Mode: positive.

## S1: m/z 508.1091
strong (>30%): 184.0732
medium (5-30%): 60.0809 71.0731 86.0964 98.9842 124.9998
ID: By mass alone: 86.0964 C5H12N+, 60.0809 C3H10N+. No formula scored well. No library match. It comes off at 9.1 min. Collision energy 57.

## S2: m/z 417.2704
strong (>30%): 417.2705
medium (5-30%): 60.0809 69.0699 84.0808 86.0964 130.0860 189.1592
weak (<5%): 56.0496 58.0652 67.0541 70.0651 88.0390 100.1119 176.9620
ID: Ranked ion formulas (unconfirmed): C19H37N4O6+ (83% of fragment height). If right, neutral C19H36N4O6, [M+H]+. If C19H37N4O6+: peaks explained: 189.1592 C9H21N2O2+, 130.0860 C6H12NO2+, 100.1119 C6H14N+, 88.0390 C3H6NO2+, 86.0964 C5H12N+, 84.0808 C5H10N+, 70.0651 C4H8N+, 69.0699 C5H9+, 67.0541 C5H7+, 60.0809 C3H10N+, 58.0652 C3H8N+, 56.0496 C3H6N+. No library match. It comes off at 9.4 min. Collision energy 57.

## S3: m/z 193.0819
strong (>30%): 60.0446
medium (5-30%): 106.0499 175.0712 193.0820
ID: [M+H]+ of C6H12N2O5; a weak lead is H-ser-ser-oh, NC(CO)C(=O)NC(CO)C(=O)O or something close to it. Likely class: Carboxylic acids and derivatives. It comes off at 9.4 min. Collision energy 57.
Peak formulas, by exact mass: 60.0446 C2H6NO+ | 106.0499 C3H8NO3+ | 175.0712 C6H11N2O4+ | 193.0820 precursor
Candidates for C6H12N2O5 [M+H]+, with the chance of each: H-ser-ser-oh, NC(CO)C(=O)NC(CO)C(=O)O, p=66% | none of these, p=34%

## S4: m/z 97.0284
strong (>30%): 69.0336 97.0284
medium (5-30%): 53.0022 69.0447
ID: Ion formula C5H5O2+; adduct and structure open. This scan alone may not settle the call. It comes off at 9.3 min. Collision energy 57.
Peak formulas, by exact mass: 53.0022 C3HO+ | 69.0336 C4H5O+ | 97.0284 precursor
Candidates for C5H4O2 [M+H]+, with the chance of each: Furfural, O=Cc1ccco1, p=13% | none of these, p=87%

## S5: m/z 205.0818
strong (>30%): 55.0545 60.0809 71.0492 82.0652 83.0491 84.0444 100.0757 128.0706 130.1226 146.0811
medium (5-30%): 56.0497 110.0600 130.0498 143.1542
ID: C7H13N2O5+; most likely C7H12N2O5 as [M+H]+. No structure assigned. Likely class: Carboxylic acids and derivatives. The spectrum may be mixed. It comes off at 9.4 min. Collision energy 57.
Peak formulas, by exact mass: 55.0545 C4H7+ | 56.0497 C3H6N+ | 60.0809 C3H10N+ | 71.0492 C4H7O+ | 82.0652 C5H8N+ | 83.0491 C5H7O+ | 84.0444 C4H6NO+ | 100.0757 C5H10NO+ | 110.0600 C6H8NO+ | 128.0706 C6H10NO2+ | 130.0498 C5H8NO3+ | 146.0811 C6H12NO3+
Candidates for C7H12N2O5 [M+H]+, with the chance of each: Glutamylglycine, NC(CCC(=O)NCC(=O)O)C(=O)O, p=11% | none of these, p=89%

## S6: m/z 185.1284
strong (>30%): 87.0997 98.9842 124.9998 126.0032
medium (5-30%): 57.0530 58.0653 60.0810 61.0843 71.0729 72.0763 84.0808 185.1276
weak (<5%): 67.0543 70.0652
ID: Reads as multiply charged ion. Another ion of the same compound would help confirm this. The spectrum may be mixed. It comes off at 9.2 min. Collision energy 57.

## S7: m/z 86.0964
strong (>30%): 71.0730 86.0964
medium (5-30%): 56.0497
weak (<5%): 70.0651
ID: C5H12N+; most likely C5H11N as [M+H]+. No structure assigned. This scan alone may not settle the call. It comes off at 9.1 min. Collision energy 57.
Peak formulas, by exact mass: 56.0497 C3H6N+ | 70.0651 C4H8N+ | 86.0964 precursor
Candidates, with the chance of each: diethyl(methanidylidene)azanium, [CH-]=[N+](CC)CC as [M+H]+, p=11% | n,n,n-trimethylethenaminium, C=C[N+](C)(C)C as [M]+, p=8% | 2-ethyl-1-methylaziridine, CCC1CN1C as [M+H]+, p=5% | none of these, p=76%

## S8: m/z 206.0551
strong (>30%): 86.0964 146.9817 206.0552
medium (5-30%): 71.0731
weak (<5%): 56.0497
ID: [M+Na]+ of C5H14NO4P, probably Phosphocholine, C[N+](C)(C)CCOP(=O)([O-])O. Likely class: Organic phosphoric acids and derivatives. It comes off at 9.1 min. Collision energy 57.
Peak formulas, by exact mass: 86.0964 C5H12N+ | 146.9817 C2H5NaO4P+ | 206.0552 precursor
Candidates for C5H14NO4P [M+Na]+, with the chance of each: Phosphocholine, C[N+](C)(C)CCOP(=O)([O-])O, p=89% | none of these, p=11%

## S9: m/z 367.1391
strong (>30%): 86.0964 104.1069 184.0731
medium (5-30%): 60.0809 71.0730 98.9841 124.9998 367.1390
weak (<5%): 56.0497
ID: Best ion formula, uncertain: C10H29N2O8P2+. It comes off at 9.1 min. Collision energy 57.
Peak formulas, by exact mass: 60.0809 C3H10N+ | 86.0964 C5H12N+ | 98.9841 H4O4P+ | 104.1069 C5H14NO+ | 124.9998 C2H6O4P+ | 184.0731 C5H15NO4P+ | 367.1390 precursor

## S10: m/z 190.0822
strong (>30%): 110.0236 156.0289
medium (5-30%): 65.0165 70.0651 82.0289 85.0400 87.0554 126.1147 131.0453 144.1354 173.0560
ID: [M+H]+ of C6H11N3O4; a weak lead is Asn-Gly, NC(=O)CC(N)C(=O)NCC(=O)O or something close to it. Likely class: Carboxylic acids and derivatives. It comes off at 9.3 min. Collision energy 57.
Peak formulas, by exact mass: 70.0651 C4H8N+ | 82.0289 C4H4NO+ | 85.0400 C3H5N2O+ | 87.0554 C3H7N2O+ | 110.0236 C5H4NO2+ | 131.0453 C4H7N2O3+ | 173.0560 C6H9N2O4+
Candidates for C6H11N3O4 [M+H]+, with the chance of each: Asn-Gly, NC(=O)CC(N)C(=O)NCC(=O)O, p=68% | none of these, p=32%

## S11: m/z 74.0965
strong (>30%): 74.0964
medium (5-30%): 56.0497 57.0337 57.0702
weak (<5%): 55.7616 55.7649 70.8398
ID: Best ion formula, uncertain: C4H12N+. It comes off at 9.3 min. Collision energy 57.

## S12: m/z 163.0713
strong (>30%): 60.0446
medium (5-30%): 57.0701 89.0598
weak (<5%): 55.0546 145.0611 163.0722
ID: Likely Serylglycine, NC(CO)C(=O)NCC(=O)O or a close isomer (C5H10N2O4, [M+H]+). Likely class: Carboxylic acids and derivatives. It comes off at 9.2 min. Collision energy 57.
Peak formulas, by exact mass: 57.0701 C4H9+ | 60.0446 C2H6NO+ | 89.0598 C4H9O2+ | 163.0722 precursor
Candidates for C5H10N2O4 [M+H]+, with the chance of each: Serylglycine, NC(CO)C(=O)NCC(=O)O, p=72% | none of these, p=28%

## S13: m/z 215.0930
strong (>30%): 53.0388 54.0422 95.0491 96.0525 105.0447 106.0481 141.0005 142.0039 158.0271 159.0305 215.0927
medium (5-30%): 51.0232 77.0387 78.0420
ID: Losses from the precursor: C4H8 to 159.0305. By mass alone: 105.0447 C6H5N2+, 95.0491 C6H7O+, 77.0387 C6H5+, 53.0388 C4H5+, 51.0232 C4H3+. No formula scored well. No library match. It comes off at 9.2 min. Collision energy 57.

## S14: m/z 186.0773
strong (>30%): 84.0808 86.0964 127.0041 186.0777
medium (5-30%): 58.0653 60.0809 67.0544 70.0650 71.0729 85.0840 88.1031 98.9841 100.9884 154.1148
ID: Losses from the precursor: C3H9N to 127.0041. By mass alone: 84.0808 C5H10N+, 70.0650 C4H8N+, 67.0544 C5H7+, 60.0809 C3H10N+, 58.0653 C3H8N+. Often a marker: 84.0808 (lysine or pipecolate immonium), 70.0650 (proline immonium); isomers are possible. No formula scored well. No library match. The spectrum may be mixed. It comes off at 9.2 min. Collision energy 57.

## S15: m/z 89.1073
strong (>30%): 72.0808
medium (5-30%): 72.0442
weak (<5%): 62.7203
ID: Best structure, with high confidence: Putrescine, NCCCCN (C4H12N2, [M+H]+). It comes off at 9.3 min. Collision energy 57.
Peak formulas, by exact mass: 72.0808 C4H10N+
Candidates for C4H12N2 [M+H]+, with the chance of each: Putrescine, NCCCCN, p=91% | none of these, p=9%

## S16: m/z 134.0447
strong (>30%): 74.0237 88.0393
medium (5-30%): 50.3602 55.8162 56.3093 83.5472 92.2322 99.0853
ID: C4H8NO4+; most likely C4H7NO4 as [M+H]+. No structure assigned. Likely class: Carboxylic acids and derivatives. It comes off at 9.3 min. Collision energy 57.
Peak formulas, by exact mass: 74.0237 C2H4NO2+ | 88.0393 C3H6NO2+
Candidates for C4H7NO4 [M+H]+, with the chance of each: Aspartic acid, NC(CC(=O)O)C(=O)O, p=44% | none of these, p=56%

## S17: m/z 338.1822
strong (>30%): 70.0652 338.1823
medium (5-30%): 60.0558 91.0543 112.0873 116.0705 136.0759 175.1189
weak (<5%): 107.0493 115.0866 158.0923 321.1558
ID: [M+H]+ of C15H23N5O4; a weak lead is Arginyltyrosine, N=C(N)NCCCC(N)C(=O)NC(Cc1ccc(O)cc1)C(=O)O or something close to it. It comes off at 9.3 min. Collision energy 57.
Peak formulas, by exact mass: 70.0652 C4H8N+ | 91.0543 C7H7+ | 107.0493 C7H7O+ | 112.0873 C5H10N3+ | 116.0705 C5H10NO2+ | 136.0759 C8H10NO+ | 175.1189 C6H15N4O2+ | 338.1823 precursor
Candidates for C15H23N5O4 [M+H]+, with the chance of each: Arginyltyrosine, N=C(N)NCCCC(N)C(=O)NC(Cc1ccc(O)cc1)C(=O)O, p=25% | Kyotorphin, N=C(N)NCCCC(NC(=O)C(N)Cc1ccc(O)cc1)C(=O)O, p=10% | none of these, p=65%

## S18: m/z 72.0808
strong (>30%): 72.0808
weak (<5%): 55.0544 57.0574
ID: Ion formula C4H10N+; adduct and structure open. It comes off at 9.4 min. Collision energy 57.
Peak formulas, by exact mass: 55.0544 C4H7+ | 72.0808 precursor

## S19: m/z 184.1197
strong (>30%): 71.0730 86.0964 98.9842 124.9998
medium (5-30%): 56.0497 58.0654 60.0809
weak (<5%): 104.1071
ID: By mass alone: 60.0809 C3H10N+. No formula scored well. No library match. The spectrum may be mixed. It comes off at 9.1 min. Collision energy 57.

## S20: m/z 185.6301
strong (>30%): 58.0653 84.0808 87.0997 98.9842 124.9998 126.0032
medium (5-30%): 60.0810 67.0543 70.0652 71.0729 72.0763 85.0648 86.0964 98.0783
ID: No formula scored well. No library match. The spectrum may be mixed. It comes off at 9.2 min. Collision energy 57.

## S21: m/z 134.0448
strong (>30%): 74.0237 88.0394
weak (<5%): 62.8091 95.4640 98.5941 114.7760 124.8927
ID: Ion formula C4H8NO4+; adduct and structure open. Likely class: Carboxylic acids and derivatives. May be an in-source fragment. It comes off at 9.3 min. Collision energy 57.
Peak formulas, by exact mass: 74.0237 C2H4NO2+ | 88.0394 C3H6NO2+

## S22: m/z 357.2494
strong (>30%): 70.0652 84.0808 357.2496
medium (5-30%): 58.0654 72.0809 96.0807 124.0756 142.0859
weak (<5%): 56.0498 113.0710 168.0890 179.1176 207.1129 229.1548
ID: Best ion formula, uncertain: C17H33N4O4+. This scan alone may not settle the call. It comes off at 9.2 min. Collision energy 57.
Peak formulas, by exact mass: 56.0498 C3H6N+ | 58.0654 C3H8N+ | 70.0652 C4H8N+ | 72.0809 C4H10N+ | 84.0808 C5H10N+ | 96.0807 C6H10N+ | 113.0710 C5H9N2O+ | 124.0756 C7H10NO+ | 142.0859 C7H12NO2+ | 179.1176 C10H15N2O+ | 229.1548 C11H21N2O3+ | 357.2496 precursor

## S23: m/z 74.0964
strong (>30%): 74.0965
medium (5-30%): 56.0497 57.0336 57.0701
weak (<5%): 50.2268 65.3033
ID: Best ion formula, uncertain: C4H12N+. The spectrum may be mixed. It comes off at 9.2 min. Collision energy 57.

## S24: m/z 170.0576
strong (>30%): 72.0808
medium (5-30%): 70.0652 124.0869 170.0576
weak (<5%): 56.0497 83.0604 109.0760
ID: [M+H]+ of C4H12NO4P, probably Demanyl phosphate, CN(C)CCOP(=O)(O)O. Likely class: Organic phosphoric acids and derivatives. It comes off at 9.1 min. Collision energy 57.
Peak formulas, by exact mass: 70.0652 C4H8N+ | 72.0808 C4H10N+ (*CCN(C)C) | 170.0576 precursor
Candidates for C4H12NO4P [M+H]+, with the chance of each: Demanyl phosphate, CN(C)CCOP(=O)(O)O, p=80% | none of these, p=20%

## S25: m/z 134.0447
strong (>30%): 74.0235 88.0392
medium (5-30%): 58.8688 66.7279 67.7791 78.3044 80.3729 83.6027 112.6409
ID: Best structure, with high confidence: Aspartic acid, NC(CC(=O)O)C(=O)O (C4H7NO4, [M+H]+). It comes off at 9.4 min. Collision energy 57.
Peak formulas, by exact mass: 74.0235 C2H4NO2+ | 88.0392 C3H6NO2+
Candidates for C4H7NO4 [M+H]+, with the chance of each: Aspartic acid, NC(CC(=O)O)C(=O)O, p=93% | none of these, p=7%

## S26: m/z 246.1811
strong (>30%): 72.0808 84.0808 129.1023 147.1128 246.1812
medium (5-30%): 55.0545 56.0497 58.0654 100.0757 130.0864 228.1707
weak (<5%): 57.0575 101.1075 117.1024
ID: [M+H]+ of C11H23N3O3; a weak lead is Valyllysine, CC(C)C(N)C(=O)NC(CCCCN)C(=O)O or something close to it. Likely class: Carboxylic acids and derivatives. It comes off at 9.4 min. Collision energy 57.
Peak formulas, by exact mass: 55.0545 C4H7+ | 56.0497 C3H6N+ | 58.0654 C3H8N+ | 72.0808 C4H10N+ | 84.0808 C5H10N+ | 100.0757 C5H10NO+ | 117.1024 C5H13N2O+ | 129.1023 C6H13N2O+ | 130.0864 C6H12NO2+ | 147.1128 C6H15N2O2+ | 228.1707 C11H22N3O2+ | 246.1812 precursor
Candidates for C11H23N3O3 [M+H]+, with the chance of each: Valyllysine, CC(C)C(N)C(=O)NC(CCCCN)C(=O)O, p=61% | none of these, p=39%

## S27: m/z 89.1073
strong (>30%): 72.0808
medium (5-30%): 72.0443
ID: C4H13N2+; most likely C4H12N2 as [M+H]+. No structure assigned. It comes off at 9.4 min. Collision energy 57.
Peak formulas, by exact mass: 72.0808 C4H10N+
Candidates for C4H12N2 [M+H]+, with the chance of each: Putrescine, NCCCCN, p=14% | 1,1-Dimethylethylenediamine, CN(C)CCN, p=6% | N'-methylpropane-1,3-diamine, CNCCCN, p=4% | N-Ethylethylenediamine, CCNCCN, p=4% | none of these, p=72%

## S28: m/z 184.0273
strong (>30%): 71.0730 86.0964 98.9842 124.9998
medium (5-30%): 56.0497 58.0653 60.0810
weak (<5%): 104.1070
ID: By mass alone: 60.0810 C3H10N+, 58.0653 C3H8N+, 56.0497 C3H6N+. No formula scored well. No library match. The spectrum may be mixed. It comes off at 9.1 min. Collision energy 57.

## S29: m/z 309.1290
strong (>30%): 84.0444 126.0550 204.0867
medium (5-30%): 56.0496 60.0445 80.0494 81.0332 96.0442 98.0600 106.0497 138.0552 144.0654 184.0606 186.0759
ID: [M+H]+ of C11H20N2O8; best candidate, uncertain: Tn Antigen, CC(=O)NC1C(OCC(N)C(=O)O)OC(CO)C(O)C1O. It comes off at 9.4 min. Collision energy 57.
Peak formulas, by exact mass: 56.0496 C3H6N+ | 60.0445 C2H6NO+ | 80.0494 C5H6N+ | 81.0332 C5H5O+ | 84.0444 C4H6NO+ | 96.0442 C5H6NO+ | 98.0600 C5H8NO+ | 106.0497 C3H8NO3+ | 126.0550 C6H8NO2+ | 138.0552 C7H8NO2+ | 144.0654 C6H10NO3+ | 184.0606 C8H10NO4+ | 186.0759 C8H12NO4+ | 204.0867 C8H14NO5+
Candidates for C11H20N2O8 [M+H]+, with the chance of each: Tn Antigen, CC(=O)NC1C(OCC(N)C(=O)O)OC(CO)C(O)C1O, p=54% | CC(=O)NC1C(NC(CO)C(=O)O)OC(CO)C(O)C1O, p=10% | CC(=O)NC1C(OC(=O)C(N)CO)OC(CO)C(O)C1O, p=4% | none of these, p=32%

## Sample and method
Organism or sample type: Homo sapiens
Mass spectrometer: Thermo Q Exactive HF hybrid Orbitrap
Sample metadata: material: A549 cells; time: 4 days; strain: A549; treatment: mock infection (DMEM only); genotype: Human
Dataset: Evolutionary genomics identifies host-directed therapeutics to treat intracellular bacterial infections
